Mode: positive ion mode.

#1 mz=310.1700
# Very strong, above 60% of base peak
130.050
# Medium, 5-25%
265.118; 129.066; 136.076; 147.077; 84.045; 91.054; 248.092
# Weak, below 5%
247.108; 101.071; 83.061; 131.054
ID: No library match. Formula: undetermined. Low-mass fragments fit 91.054 C7H7+, 84.045 C4H6NO+. RT = 104 s

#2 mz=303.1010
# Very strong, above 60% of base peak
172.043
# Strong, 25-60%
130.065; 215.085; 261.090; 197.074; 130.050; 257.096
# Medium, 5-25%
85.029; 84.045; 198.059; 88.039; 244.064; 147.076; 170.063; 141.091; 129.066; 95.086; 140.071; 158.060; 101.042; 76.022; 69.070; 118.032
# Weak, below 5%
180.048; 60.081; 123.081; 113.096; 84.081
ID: Ion C12H19N2O5S+, likely [M+H]+ of C12H18N2O5S; structure open. RT = 112 s.
Fragment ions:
m/z 60.081 C3H10N+
m/z 69.070 C5H9+
m/z 76.022 C2H6NS+
m/z 84.045 C4H6NO+
m/z 85.029 C4H5O2+
m/z 88.039 C3H6NO2+
m/z 95.086 C7H11+
m/z 101.042 C5H9S+
m/z 113.096 C7H13O+ (loss of C5H6N2O4S)
m/z 118.032 C4H8NOS+ (loss of C8H11NO4)
m/z 123.081 C8H11O+ (loss of C4H8N2O4S)
m/z 129.066 C5H9N2O2+ (loss of C7H10O3S)
m/z 130.050 C5H8NO3+ (loss of C7H11NO2S)
m/z 130.065 C9H8N+ (loss of C3H11NO5S)
m/z 140.071 C7H10NO2+ (loss of C5H9NO3S)
m/z 141.091 C8H13O2+ (loss of C4H6N2O3S)
m/z 147.076 C5H11N2O3+ (loss of C7H8O2S)
m/z 158.060 C10H8NO+ (loss of C2H11NO4S)
m/z 170.063 C8H12NOS+ (loss of C4H7NO4)
m/z 172.043 C7H10NO2S+ (loss of C5H9NO3)
m/z 180.048 C9H10NOS+ (loss of C3H9NO4)
m/z 197.074 C9H13N2OS+ (loss of C3H6O4)
m/z 198.059 C9H12NO2S+ (loss of C3H7NO3)
m/z 215.085 C9H15N2O2S+ (loss of C3H4O3)
m/z 244.064 C10H14NO4S+ (loss of C2H5NO)
m/z 257.096 C11H17N2O3S+ (loss of CH2O2)
m/z 261.090 C10H17N2O4S+ (loss of C2H2O)

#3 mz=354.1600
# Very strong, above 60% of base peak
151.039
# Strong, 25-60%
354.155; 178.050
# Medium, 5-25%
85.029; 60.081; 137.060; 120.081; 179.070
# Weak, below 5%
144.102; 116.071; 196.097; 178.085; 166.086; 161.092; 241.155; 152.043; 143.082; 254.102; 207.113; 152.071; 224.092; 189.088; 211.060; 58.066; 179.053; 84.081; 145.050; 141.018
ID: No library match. Formula: undetermined. Low-mass fragments fit 120.081 C8H10N+, 85.029 C4H5O2+, 60.081 C3H10N+. RT = 108 s

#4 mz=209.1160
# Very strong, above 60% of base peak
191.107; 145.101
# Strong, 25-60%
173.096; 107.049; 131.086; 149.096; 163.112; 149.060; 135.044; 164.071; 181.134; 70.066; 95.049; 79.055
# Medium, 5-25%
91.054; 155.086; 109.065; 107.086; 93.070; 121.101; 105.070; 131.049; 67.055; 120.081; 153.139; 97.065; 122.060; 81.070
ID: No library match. Formula: undetermined. Neutral losses: H2O to 191.107, CH2O2 to 163.112. Low-mass fragments fit 145.101 C11H13+, 131.086 C10H11+, 121.101 C9H13+, 107.086 C8H11+, 105.070 C8H9+, 93.070 C7H9+, 91.054 C7H7+, 81.070 C6H9+, 79.055 C6H7+, 70.066 C4H8N+, 67.055 C5H7+. Possible markers: 91.054 (benzyl or tropylium), 70.066 (proline immonium). RT = 110 s

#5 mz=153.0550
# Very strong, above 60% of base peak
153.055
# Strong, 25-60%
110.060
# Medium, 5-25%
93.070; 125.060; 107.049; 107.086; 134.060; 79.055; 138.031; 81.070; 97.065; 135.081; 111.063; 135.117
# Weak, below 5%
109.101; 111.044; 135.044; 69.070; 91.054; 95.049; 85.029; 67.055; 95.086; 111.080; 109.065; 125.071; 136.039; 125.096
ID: Composition C8H9O3+; not identified further. RT = 109 s

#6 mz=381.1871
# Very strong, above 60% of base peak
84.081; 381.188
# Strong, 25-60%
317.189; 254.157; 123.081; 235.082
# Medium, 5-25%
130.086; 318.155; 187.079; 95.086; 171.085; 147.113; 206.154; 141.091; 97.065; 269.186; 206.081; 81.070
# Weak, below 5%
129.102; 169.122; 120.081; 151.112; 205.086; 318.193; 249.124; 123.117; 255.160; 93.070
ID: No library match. Formula candidates: C16H33N2O4S2+ (100% of fragment height). Low-mass fragments fit 147.113 C6H15N2O2+, 95.086 C7H11+, 84.081 C5H10N+, 81.070 C6H9+. Possible markers: 84.081 (lysine or pipecolate immonium). RT = 108 s

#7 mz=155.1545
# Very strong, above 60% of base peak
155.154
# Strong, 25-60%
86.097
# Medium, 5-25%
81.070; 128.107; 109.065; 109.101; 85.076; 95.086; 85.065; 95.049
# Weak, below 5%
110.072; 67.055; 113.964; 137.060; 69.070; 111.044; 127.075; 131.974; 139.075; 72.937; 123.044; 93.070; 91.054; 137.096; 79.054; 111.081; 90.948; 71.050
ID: Ion formula probably C9H19N2+. RT = 113 s.
Fragment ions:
m/z 67.055 C5H7+ (loss of C4H12N2)
m/z 69.070 C5H9+ (loss of C4H10N2)
m/z 81.070 C6H9+ (loss of C3H10N2)
m/z 85.076 C4H9N2+ (loss of C5H10)
m/z 86.097 C5H12N+ (loss of C4H7N)
m/z 95.086 C7H11+ (loss of C2H8N2)
m/z 109.101 C8H13+ (loss of CH6N2)
m/z 155.154 C9H19N2+ precursor

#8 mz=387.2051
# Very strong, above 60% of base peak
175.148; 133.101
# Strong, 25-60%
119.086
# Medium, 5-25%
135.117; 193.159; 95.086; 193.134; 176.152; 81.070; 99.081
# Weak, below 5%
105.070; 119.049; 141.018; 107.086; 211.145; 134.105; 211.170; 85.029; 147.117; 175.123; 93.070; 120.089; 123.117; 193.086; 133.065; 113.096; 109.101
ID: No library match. Formula: undetermined. Low-mass fragments fit 135.117 C10H15+, 133.101 C10H13+, 119.086 C9H11+, 95.086 C7H11+, 81.070 C6H9+. RT = 108 s

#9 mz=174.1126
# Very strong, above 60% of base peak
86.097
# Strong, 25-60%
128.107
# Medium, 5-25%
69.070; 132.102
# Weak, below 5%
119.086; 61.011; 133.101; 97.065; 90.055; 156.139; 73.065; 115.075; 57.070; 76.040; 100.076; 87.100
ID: Tentatively N-acetyl-l-leucine, CC(=O)NC(CC(C)C)C(=O)O or a related isomer (C8H15NO3, [M+H]+). RT = 107 s.
Ranked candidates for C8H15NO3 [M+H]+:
0.62 N-acetyl-l-leucine, CC(=O)NC(CC(C)C)C(=O)O
0.06 N-Acetyl-allo-isoleucine, CCC(C)C(NC(C)=O)C(=O)O
0.06 N-acetyl-d-norleucine, CCCCC(NC(C)=O)C(=O)O
0.26 none of these
Fragment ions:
m/z 69.070 C5H9+ (loss of C3H7NO3)
m/z 86.097 C5H12N+ (loss of C3H4O3)
m/z 128.107 C7H14NO+ (loss of CH2O2)
m/z 132.102 C6H14NO2+ (loss of C2H2O)

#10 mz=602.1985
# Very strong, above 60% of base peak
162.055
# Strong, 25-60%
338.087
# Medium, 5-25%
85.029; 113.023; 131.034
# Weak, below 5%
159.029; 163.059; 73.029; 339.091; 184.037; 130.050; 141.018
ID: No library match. Formula: undetermined. Low-mass fragments fit 113.023 C5H5O3+, 85.029 C4H5O2+. RT = 107 s

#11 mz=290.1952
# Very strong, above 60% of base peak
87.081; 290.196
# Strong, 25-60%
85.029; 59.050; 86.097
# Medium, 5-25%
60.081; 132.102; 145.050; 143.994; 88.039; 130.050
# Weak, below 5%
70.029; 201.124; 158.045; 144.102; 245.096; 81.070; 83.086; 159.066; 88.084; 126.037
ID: A weak lead: CAR 7:0;O, C14H27NO5, [M+H]+. A better scan would help confirm this. RT = 108 s.
Fragment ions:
m/z 59.050 C3H7O+
m/z 60.081 C3H10N+
m/z 70.029 C3H4NO+
m/z 85.029 C4H5O2+
m/z 86.097 C5H12N+
m/z 87.081 C5H11O+
m/z 88.039 C3H6NO2+
m/z 130.050 C5H8NO3+ (loss of C9H20O2)
m/z 132.102 C6H14NO2+ (loss of C8H14O3)
m/z 145.050 C6H9O4+ (loss of C8H19NO)
m/z 290.196 C14H28NO5+ precursor

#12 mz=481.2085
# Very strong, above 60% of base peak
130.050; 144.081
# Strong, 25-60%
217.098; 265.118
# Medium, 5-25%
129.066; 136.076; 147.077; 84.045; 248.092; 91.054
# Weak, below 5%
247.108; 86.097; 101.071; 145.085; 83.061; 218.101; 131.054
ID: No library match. Formula: undetermined. Low-mass fragments fit 147.077 C5H11N2O3+, 144.081 C10H10N+, 130.050 C5H8NO3+, 129.066 C5H9N2O2+, 91.054 C7H7+, 84.045 C4H6NO+. RT = 102 s

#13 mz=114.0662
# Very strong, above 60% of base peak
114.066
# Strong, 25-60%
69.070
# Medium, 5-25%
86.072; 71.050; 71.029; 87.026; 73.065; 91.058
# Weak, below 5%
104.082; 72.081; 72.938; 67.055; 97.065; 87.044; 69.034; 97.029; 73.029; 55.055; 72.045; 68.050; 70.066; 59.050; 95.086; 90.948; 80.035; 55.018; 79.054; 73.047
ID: Ion formula probably C4H8N3O+. This spectrum alone may not be enough to confirm it. RT = 106 s

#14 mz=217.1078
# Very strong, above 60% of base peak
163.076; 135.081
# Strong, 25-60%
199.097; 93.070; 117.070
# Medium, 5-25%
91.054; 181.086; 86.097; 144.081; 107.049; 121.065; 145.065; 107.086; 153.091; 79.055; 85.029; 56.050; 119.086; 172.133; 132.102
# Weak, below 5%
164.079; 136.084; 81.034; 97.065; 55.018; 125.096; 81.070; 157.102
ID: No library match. Formula: undetermined. Neutral losses: H2O to 199.097, 2 H2O to 181.086, 3 H2O to 163.076, CH2O2 + H2O to 153.091. Low-mass fragments fit 144.081 C10H10N+, 107.086 C8H11+, 93.070 C7H9+, 86.097 C5H12N+, 85.029 C4H5O2+, 79.055 C6H7+, 56.050 C3H6N+. Possible markers: 86.097 (leucine or isoleucine immonium). RT = 114 s

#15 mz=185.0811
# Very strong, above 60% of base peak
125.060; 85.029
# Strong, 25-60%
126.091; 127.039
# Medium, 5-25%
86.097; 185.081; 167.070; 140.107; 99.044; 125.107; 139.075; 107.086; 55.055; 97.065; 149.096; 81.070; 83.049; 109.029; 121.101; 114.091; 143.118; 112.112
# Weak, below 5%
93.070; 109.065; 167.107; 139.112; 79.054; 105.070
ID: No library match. Formula: undetermined. Neutral losses: H2O to 167.070, C2H4O2 to 125.060. Low-mass fragments fit 107.086 C8H11+, 85.029 C4H5O2+, 83.049 C5H7O+, 81.070 C6H9+, 55.055 C4H7+. RT = 108 s

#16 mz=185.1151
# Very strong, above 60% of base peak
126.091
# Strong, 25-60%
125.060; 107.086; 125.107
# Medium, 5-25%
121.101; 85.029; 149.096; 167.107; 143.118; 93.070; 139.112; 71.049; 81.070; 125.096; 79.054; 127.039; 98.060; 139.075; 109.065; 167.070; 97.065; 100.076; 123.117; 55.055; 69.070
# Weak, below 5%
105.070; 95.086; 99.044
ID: Composition C10H17O3+; not identified further. RT = 115 s.
Fragment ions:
m/z 55.055 C4H7+ (loss of C6H10O3)
m/z 69.070 C5H9+ (loss of C5H8O3)
m/z 71.049 C4H7O+ (loss of C6H10O2)
m/z 79.054 C6H7+ (loss of C4H10O3)
m/z 81.070 C6H9+ (loss of C4H8O3)
m/z 85.029 C4H5O2+ (loss of C6H12O)
m/z 93.070 C7H9+ (loss of C3H8O3)
m/z 95.086 C7H11+ (loss of C3H6O3)
m/z 97.065 C6H9O+ (loss of C4H8O2)
m/z 99.044 C5H7O2+ (loss of C5H10O)
m/z 105.070 C8H9+ (loss of C2H8O3)
m/z 107.086 C8H11+ (loss of C2H6O3)
m/z 109.065 C7H9O+ (loss of C3H8O2)
m/z 121.101 C9H13+ (loss of CH2O2 + H2O)
m/z 123.117 C9H15+ (loss of CH2O3)
m/z 125.060 C7H9O2+ (loss of C3H8O)
m/z 125.096 C8H13O+ (loss of C2H4O2)
m/z 127.039 C6H7O3+ (loss of C4H10)
m/z 139.075 C8H11O2+ (loss of C2H6O)
m/z 139.112 C9H15O+ (loss of CH2O2)
m/z 149.096 C10H13O+ (loss of 2 H2O)
m/z 167.107 C10H15O2+ (loss of H2O)

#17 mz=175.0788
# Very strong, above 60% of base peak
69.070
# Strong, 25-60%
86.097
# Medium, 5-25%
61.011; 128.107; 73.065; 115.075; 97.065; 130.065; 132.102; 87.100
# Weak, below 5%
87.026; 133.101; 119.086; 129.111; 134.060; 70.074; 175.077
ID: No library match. Formula: undetermined. Low-mass fragments fit 73.065 C4H9O+, 69.070 C5H9+. RT = 109 s

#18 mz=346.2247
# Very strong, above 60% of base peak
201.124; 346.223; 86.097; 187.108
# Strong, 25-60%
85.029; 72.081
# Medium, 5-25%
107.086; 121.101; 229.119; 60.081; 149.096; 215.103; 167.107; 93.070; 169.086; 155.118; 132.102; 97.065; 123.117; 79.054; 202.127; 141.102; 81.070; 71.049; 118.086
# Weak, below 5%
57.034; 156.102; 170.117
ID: Ion formula probably C17H32NO6+. RT = 111 s.
Fragment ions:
m/z 57.034 C3H5O+
m/z 60.081 C3H10N+
m/z 71.049 C4H7O+
m/z 72.081 C4H10N+
m/z 79.054 C6H7+
m/z 81.070 C6H9+
m/z 85.029 C4H5O2+
m/z 86.097 C5H12N+
m/z 93.070 C7H9+
m/z 97.065 C6H9O+
m/z 107.086 C8H11+
m/z 118.086 C5H12NO2+
m/z 121.101 C9H13+
m/z 123.117 C9H15+
m/z 132.102 C6H14NO2+
m/z 149.096 C10H13O+ (loss of C7H19NO5)
m/z 156.102 C8H14NO2+ (loss of C9H18O4)
m/z 167.107 C10H15O2+ (loss of C7H17NO4)
m/z 169.086 C9H13O3+ (loss of C8H19NO3)
m/z 170.117 C9H16NO2+ (loss of C8H16O4)
m/z 346.223 C17H32NO6+ precursor

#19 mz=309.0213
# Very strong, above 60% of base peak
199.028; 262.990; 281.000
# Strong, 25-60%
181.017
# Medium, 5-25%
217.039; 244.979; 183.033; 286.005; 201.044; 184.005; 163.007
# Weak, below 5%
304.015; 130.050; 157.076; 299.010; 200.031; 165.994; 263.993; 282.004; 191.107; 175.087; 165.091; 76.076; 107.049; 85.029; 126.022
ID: Likely calcium adduct ion: CaC11H13N2O4S+. RT = 109 s

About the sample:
Species: Homo sapiens
Instrument: Q Exactive
Study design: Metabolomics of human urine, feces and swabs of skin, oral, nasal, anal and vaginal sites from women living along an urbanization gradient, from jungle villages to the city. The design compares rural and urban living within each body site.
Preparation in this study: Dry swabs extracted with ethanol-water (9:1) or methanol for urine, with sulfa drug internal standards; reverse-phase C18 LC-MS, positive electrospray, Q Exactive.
Clinical group: healthy
Method: C18 positive ESI, Q Exactive
Extract: methanol
Material: urine
Study: Amerindians UrbanizationGradient
